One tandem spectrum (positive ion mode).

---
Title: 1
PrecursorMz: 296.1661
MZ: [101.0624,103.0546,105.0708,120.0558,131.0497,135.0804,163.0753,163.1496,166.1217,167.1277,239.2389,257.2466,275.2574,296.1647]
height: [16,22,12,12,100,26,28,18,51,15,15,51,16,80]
annotation: [null,"C8H7+","C8H9+",null,"C9H7O+","C9H11O+","C10H11O2+",null,"C10H16NO+",null,null,null,null,"C19H22NO2+ precursor"]
Call: Best ion formula, uncertain: C19H22NO2+. Retention time: 4.9 min.
Candidates for C19H21NO2 [M+H]+, with the chance of each: 31% Herclavine, COc1ccc(CCN(C)C(=O)C=Cc2ccccc2)cc1; 6% CC(NC(=O)C=Cc1ccccc1)=C1C(=O)CC2C1C2(C)C; 4% N-(4-butoxyphenyl)-3-phenylprop-2-enamide, CCCCOc1ccc(NC(=O)C=Cc2ccccc2)cc1; 4% CC(=O)C1=C(NC(=O)C=Cc2ccccc2)CC2C1C2(C)C; 55% other

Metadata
Sample origin: Homo sapiens
Instrument: maXis
Material: skin swab
Data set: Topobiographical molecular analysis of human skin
